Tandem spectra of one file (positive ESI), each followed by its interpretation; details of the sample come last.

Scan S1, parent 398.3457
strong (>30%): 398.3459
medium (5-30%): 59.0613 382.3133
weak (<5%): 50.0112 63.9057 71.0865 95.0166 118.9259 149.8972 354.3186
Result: Fragments with one fitting formula: 71.0865 C5H11+, 59.0613 C2H7N2+. Elutes at 334 s.

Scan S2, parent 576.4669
strong (>30%): 105.0011 [C3H5O2S+]
medium (5-30%): 57.0708 [C4H9+] 71.0864 [C5H11+] 73.0293 [C3H5O2+] 85.1017 [C6H13+] 97.1018 [C7H13+] 123.0118 [C3H7O3S+] 531.4076
weak (<5%): 311.1380 345.2075 464.4747 524.4943 546.1848 551.4616
Result: C32H66NO5S+; most likely C32H62O5S as [M+NH4]+. No structure assigned. Confidence 0.89. Elutes at 375 s.
Possible structures for C32H62O5S [M+NH4]+ (probability): CCCCCCCCCCCCCCOC(=O)CCS(=O)CCC(=O)OCCCCCCCCCCCC (in silico): 0.20; none of these: 0.80

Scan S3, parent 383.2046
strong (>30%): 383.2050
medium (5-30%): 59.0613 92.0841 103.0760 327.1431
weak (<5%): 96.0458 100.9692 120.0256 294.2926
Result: Composition C18H32NaO7+; not identified further. Another ion of the same compound would help confirm this. Elutes at 451 s.

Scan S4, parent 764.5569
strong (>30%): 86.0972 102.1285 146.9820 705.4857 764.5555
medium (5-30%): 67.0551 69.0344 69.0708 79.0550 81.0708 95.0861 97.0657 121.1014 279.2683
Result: Losses from the precursor: C3H9N to 705.4857. Fragments with one fitting formula: 121.1014 C9H13+, 102.1285 C6H16N+, 97.0657 C6H9O+, 95.0861 C7H11+, 86.0972 C5H12N+, 81.0708 C6H9+, 79.0550 C6H7+, 69.0708 C5H9+, 69.0344 C4H5O+, 67.0551 C5H7+. Possible markers: 86.0972 (leucine or isoleucine immonium). Elutes at 519 s.

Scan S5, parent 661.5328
strong (>30%): 264.2693 [C18H34N+] 280.2646 [C18H34NO+] 502.4997 [C34H64NO+] 520.5096 [C34H66NO2+]
medium (5-30%): 67.0552 [C5H7+] 69.0707 [C5H9+] 81.0709 [C6H9+] 92.0842 93.0709 [C7H9+] 95.0864 [C7H11+] 121.1013 [C9H13+] 503.5040 521.5164 643.5208 [C36H72N2O5P+ loss of H2O]
Result: Likely the lipid PE-Cer 34:1;O2 (C36H73N2O6P, [M+H]+). Confidence 0.79. Elutes at 462 s.

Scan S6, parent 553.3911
strong (>30%): 313.1819 [C15H30NaO3S+] 553.3901 [C30H58NaO5S+ (precursor)]
weak (<5%): 59.0613 142.9812 [C5H3O3S+] 146.0620 159.8224 315.8306 429.1634 481.6526
Result: Best ion formula, uncertain: C30H58NaO5S+. A better scan would help confirm this. Confidence 0.69. Elutes at 374 s.
Possible structures for C30H58O5S [M+Na]+ (probability): Didodecyl 3,3'-sulphinylbispropionate, CCCCCCCCCCCCOC(=O)CC[S+]([O-])CCC(=O)OCCCCCCCCCCCC: 0.24; none of these: 0.76

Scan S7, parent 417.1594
strong (>30%): 117.0106 417.1615 [C19H31O6P2+ (precursor)]
medium (5-30%): 57.0708 [C4H9+] 83.0500 [C5H7O+] 119.0860 [C9H11+] 147.0210 [C5H8O3P+] 147.1170 [C11H15+] 165.0319 223.0526 [C11H12O3P+] 279.1145 [C8H25O6P2+] 335.1792 [C19H28O3P+ loss of H3O3P] 361.0964
weak (<5%): 229.0029 [C5H11O6P2+] 305.0356 [C11H15O6P2+]
Result: C19H31O6P2+; most likely C19H30O6P2 as [M+H]+. No structure assigned. Confidence 0.75. Elutes at 476 s.
Possible structures for C19H30O6P2 [M+H]+ (probability): CC(C)(C)c1ccc(OP2OCC3(COP(O)OC3)CO2)c(C(C)(C)C)c1: 0.42; CCCCOP1OCC2(CO1)COP(Oc1ccc(C(C)(C)C)cc1)OC2 (in silico): 0.03; none of these: 0.55

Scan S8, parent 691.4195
strong (>30%): 301.1407 413.2675 [C24H38NaO4+]
medium (5-30%): 72.9909 [H2NaO3+] 114.8560 506.5559
weak (<5%): 53.9795
Result: Best ion formula, uncertain: C40H60NaO8+. Confidence 0.65. Elutes at 322 s.

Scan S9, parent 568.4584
strong (>30%): 102.0918 [C5H12NO+] 123.1171 [C9H15+] 311.2952 [C20H39O2+] 368.3520 568.4575 [C33H62NO6+ (precursor)]
medium (5-30%): 59.0613 81.0708 [C6H9+] 84.0816 [C5H10N+] 338.0576
weak (<5%): 70.9507 79.9908 164.0111 166.1465 256.0295
Result: C33H62NO6+; most likely C33H61NO6 as [M+H]+. No structure assigned. Likely class: Fatty Acyls. Confidence 0.96. Elutes at 357 s.
Possible structures for C33H61NO6 [M+H]+ (probability): CCCCCCCCCCCCCCCCCC(=O)OCCN1C(C)(C)CC(OC(=O)CCC(=O)O)CC1(C)C (in silico): 0.22; none of these: 0.78

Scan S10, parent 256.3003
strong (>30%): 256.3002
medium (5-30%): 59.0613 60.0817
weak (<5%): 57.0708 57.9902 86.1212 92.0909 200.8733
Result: C17H38N+; most likely C17H38N as [M]+. No structure assigned. Elutes at 344 s.

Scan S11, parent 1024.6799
strong (>30%): 264.2690 [C18H34N+] 520.5101
medium (5-30%): 82.0659 [C5H8N+] 252.2692 [C17H34N+] 265.2729 282.2805 [C18H36NO+] 502.4987 [C34H64NO+] 521.5127 1006.6729 [C52H96NO17+ loss of H2O]
weak (<5%): 682.5644 844.6152
Result: C52H98NO18+; most likely C52H97NO18 as [M+H]+. No structure assigned. Likely class: Sphingolipids. Confidence 0.99. Elutes at 430 s.
Possible structures for C52H97NO18 [M+H]+ (probability): CCCCCCCCCCCCCC=CC(O)C(COC1OC(CO)C(OC2OC(CO)C(OC3OC(CO)C(O)C(O)C3O)C(O)C2O)C(O)C1O)NC(=O)CCCCCCCCCCCCCCC: 0.29; iGb3Cer d18:1/16:0, CCCCCCCCCCCCCC=CC(O)C(COC1OC(CO)C(OC2OC(CO)C(O)C(OC3OC(CO)C(O)C(O)C3O)C2O)C(O)C1O)NC(=O)CCCCCCCCCCCCCCC: 0.09; CCCCCCCCCCCCCC=CC(O)C(COC1OC(COC2OC(COC3OC(CO)C(O)C(O)C3O)C(O)C(O)C2O)C(O)C(O)C1O)NC(=O)CCCCCCCCCCCCCCC: 0.05; none of these: 0.57

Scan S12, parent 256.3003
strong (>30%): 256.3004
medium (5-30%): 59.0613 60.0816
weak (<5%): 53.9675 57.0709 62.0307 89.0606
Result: Composition C17H38N+; not identified further. A better scan would help confirm this. Elutes at 494 s.

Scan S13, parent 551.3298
strong (>30%): 327.0793 [C18H16O4P+] 383.1418 [C22H24O4P+] 439.2070 [C26H32O4P+] 495.2674 [C30H40O4P+ loss of C4H8]
medium (5-30%): 57.0709 [C4H9+] 59.0613 251.0445 551.3294 [C34H48O4P+ (precursor)]
weak (<5%): 50.0210 110.9185 244.8408
Result: Tentatively bis(2,4-ditert-butylphenyl) phenyl phosphate, CC(C)(C)c1ccc(OP(=O)(Oc2ccccc2)Oc2ccc(C(C)(C)C)cc2C(C)(C)C)c(C(C)(C)C)c1 (C34H47O4P, [M+H]+). Likely class: Organic phosphoric acids and derivatives. Confidence 0.68. Elutes at 316 s.
Possible structures for C34H47O4P [M+H]+ (probability): bis(2,4-ditert-butylphenyl) phenyl phosphate, CC(C)(C)c1ccc(OP(=O)(Oc2ccccc2)Oc2ccc(C(C)(C)C)cc2C(C)(C)C)c(C(C)(C)C)c1: 0.68; none of these: 0.32

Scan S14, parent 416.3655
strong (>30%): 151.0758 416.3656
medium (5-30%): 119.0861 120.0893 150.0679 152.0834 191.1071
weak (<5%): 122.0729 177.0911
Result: Fragments with one fitting formula: 119.0861 C9H11+. Ranked ion formulas (unconfirmed): C24H51NO2P+, score 0.10. Elutes at 438 s.

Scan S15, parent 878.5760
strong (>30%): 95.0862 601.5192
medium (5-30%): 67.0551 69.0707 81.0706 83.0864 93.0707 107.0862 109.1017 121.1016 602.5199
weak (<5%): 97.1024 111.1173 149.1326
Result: Composition C45H85NO13P+; not identified further. Elutes at 396 s.

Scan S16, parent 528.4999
strong (>30%): 57.0709 [C4H9+] 59.0613 71.0864 [C5H11+] 85.1019 [C6H13+] 101.0602 [C5H9O2+] 129.0552 [C6H9O3+] 311.2587
medium (5-30%): 78.9098 102.1281 111.0448 [C6H7O2+] 147.0656 [C6H11O4+] 170.7979 237.0322 246.8165
Result: C32H66NO4+; most likely C32H62O4 as [M+NH4]+. No structure assigned. Likely class: Fatty Acyls. Confidence 0.91. Elutes at 356 s.
Possible structures for C32H62O4 [M+NH4]+ (probability): bis(11-methyldodecyl) hexanedioate, CC(C)CCCCCCCCCCOC(=O)CCCCC(=O)OCCCCCCCCCCC(C)C: 0.16; ditridecyl hexanedioate, CCCCCCCCCCCCCOC(=O)CCCCC(=O)OCCCCCCCCCCCCC: 0.12; none of these: 0.72

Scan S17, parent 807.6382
strong (>30%): 184.0738
medium (5-30%): 86.0972 [C5H12N+] 125.0003
weak (<5%): 60.0817 [C3H10N+] 146.9824
Result: Best ion formula, uncertain: C45H89N2NaO6P+. Confidence 0.77. Elutes at 521 s.

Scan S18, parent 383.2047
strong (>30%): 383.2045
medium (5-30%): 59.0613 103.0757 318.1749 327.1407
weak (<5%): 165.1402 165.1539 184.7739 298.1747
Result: Tentatively Tributyl citrate, CCCCOC(=O)CC(O)(CC(=O)OCCCC)C(=O)OCCCC (C18H32O7, [M+Na]+). Elutes at 403 s.

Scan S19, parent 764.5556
strong (>30%): 184.0738 [C5H15NO4P+]
medium (5-30%): 86.0972 [C5H12N+] 125.0004 [C2H6O4P+] 764.5564 [C44H79NO7P+ (precursor)]
weak (<5%): 88.1127
Result: Likely the lipid PC O-36:6 (C44H78NO7P, [M+H]+). Confidence 0.89. Elutes at 435 s.

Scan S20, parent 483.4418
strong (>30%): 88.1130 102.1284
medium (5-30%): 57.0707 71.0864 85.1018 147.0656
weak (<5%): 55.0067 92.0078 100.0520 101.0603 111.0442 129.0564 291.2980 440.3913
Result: Composition C30H59O4+; not identified further. A better scan would help confirm this. Much of the strong signal is not assigned to this ion. Elutes at 494 s.

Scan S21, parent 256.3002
strong (>30%): 256.3002 [C17H38N+ (precursor)]
medium (5-30%): 59.0614 60.0818 [C3H10N+]
Result: [M]+ of C17H38N; probably Trimethyltetradecylammonium, CCCCCCCCCCCCCC[N+](C)(C)C or a near isomer. Likely class: Organonitrogen compounds. A better scan would help confirm this. Confidence 0.73. Elutes at 427 s.
Possible structures for C17H38N [M]+ (probability): Trimethyltetradecylammonium, CCCCCCCCCCCCCC[N+](C)(C)C: 0.73; none of these: 0.27

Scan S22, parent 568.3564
strong (>30%): 327.0791 [C18H16O4P+] 383.1413 [C22H24O4P+] 439.2042 [C26H32O4P+] 495.2669 [C30H40O4P+ loss of C4H11N] 551.3313 [C34H48O4P+ loss of NH3]
medium (5-30%): 57.0709 [C4H9+] 59.0613 328.0834 440.2082 552.3362
weak (<5%): 129.1182 267.9459 315.2345 453.1139
Result: C34H51NO4P+; most likely C34H47O4P as [M+NH4]+. No structure assigned. Likely class: Organic phosphoric acids and derivatives. Confidence 0.89. Elutes at 316 s.
Possible structures for C34H47O4P [M+NH4]+ (probability): bis(2,4-ditert-butylphenyl) phenyl phosphate, CC(C)(C)c1ccc(OP(=O)(Oc2ccccc2)Oc2ccc(C(C)(C)C)cc2C(C)(C)C)c(C(C)(C)C)c1: 0.44; CC(C)(C)c1ccc(OP(=O)(Oc2ccc(C(C)(C)C)cc2)Oc2ccc(C(C)(C)C)cc2C(C)(C)C)cc1 (in silico): 0.04; none of these: 0.52

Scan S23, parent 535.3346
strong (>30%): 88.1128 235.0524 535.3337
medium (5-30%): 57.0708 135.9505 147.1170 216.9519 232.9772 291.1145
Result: Fragments with one fitting formula: 147.1170 C11H15+, 88.1128 C5H14N+, 57.0708 C4H9+. Elutes at 514 s.

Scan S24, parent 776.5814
strong (>30%): 184.0737 [C5H15NO4P+]
medium (5-30%): 86.0971 [C5H12N+] 125.0004 [C2H6O4P+] 776.5773 [C42H83NO9P+ (precursor)]
weak (<5%): 382.9408
Result: C42H83NO9P+; most likely C42H82NO9P as [M+H]+. No structure assigned. Confidence 0.85. Elutes at 454 s.

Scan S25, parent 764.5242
strong (>30%): 623.5049
medium (5-30%): 57.0708 [C4H9+] 67.0552 [C5H7+] 71.0864 [C5H11+] 79.0550 [C6H7+] 81.0707 [C6H9+] 85.1020 [C6H13+] 91.0549 [C7H7+] 93.0707 [C7H9+] 95.0862 [C7H11+] 105.0705 [C8H9+] 109.1018 [C8H13+] 117.0704 [C9H9+] 624.5089
Result: Composition C43H75NO8P+; not identified further. Likely class: Glycerophospholipids. Confidence 1.00. Elutes at 457 s.

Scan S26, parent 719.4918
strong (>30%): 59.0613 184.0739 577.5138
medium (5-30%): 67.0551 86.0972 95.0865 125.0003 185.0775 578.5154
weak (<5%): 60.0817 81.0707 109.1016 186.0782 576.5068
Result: Fragments with one fitting formula: 95.0865 C7H11+, 86.0972 C5H12N+, 67.0551 C5H7+, 59.0613 C2H7N2+. Elutes at 503 s.

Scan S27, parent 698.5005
strong (>30%): 119.0860 [C9H11+]
medium (5-30%): 57.0708 [C4H9+] 71.0863 [C5H11+] 92.0838 95.0861 [C7H11+] 107.0860 [C8H11+] 111.0447 [C6H7O2+] 267.2680 413.3286 [C24H45O5+] 547.4008 [C33H55O6+]
weak (<5%): 83.0498 97.1019 135.0809 [C9H11O+] 529.3881
Result: C42H68NO7+; most likely C42H64O7 as [M+NH4]+. No structure assigned. Confidence 0.89. Elutes at 370 s.
Possible structures for C42H64O7 [M+NH4]+ (probability): CCCCCCCCCCCCCCCCCC(=O)OCC(O)C1OC(c2ccc(C)c(C)c2)OC2COC(c3ccc(C)c(C)c3)OC21: 0.47; none of these: 0.53

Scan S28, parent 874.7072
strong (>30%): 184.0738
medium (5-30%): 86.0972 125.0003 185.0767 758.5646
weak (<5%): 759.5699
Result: Best ion formula, uncertain: C49H98N2O8P+. Elutes at 478 s.

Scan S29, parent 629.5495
strong (>30%): 81.0707 [C6H9+] 95.0863 [C7H11+] 629.5519 [C41H73O4+ (precursor)]
medium (5-30%): 57.0708 [C4H9+] 67.0552 [C5H7+] 69.0708 [C5H9+] 71.0863 [C5H11+] 79.0550 [C6H7+] 85.1019 [C6H13+] 93.0705 [C7H9+] 97.1018 [C7H13+] 107.0863 [C8H11+] 109.1019 [C8H13+] 121.1016 [C9H13+]
Result: Best ion formula, uncertain: C41H73O4+. A better scan would help confirm this. Confidence 0.71. Elutes at 504 s.

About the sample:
Organism or sample type: Homo sapiens
Preparation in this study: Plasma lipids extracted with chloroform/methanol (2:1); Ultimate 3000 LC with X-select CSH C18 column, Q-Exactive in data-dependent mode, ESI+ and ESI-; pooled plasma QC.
This injection: method: positive mode (ESI+); extract: chloroform/methanol (2:1); material: plasma
Title: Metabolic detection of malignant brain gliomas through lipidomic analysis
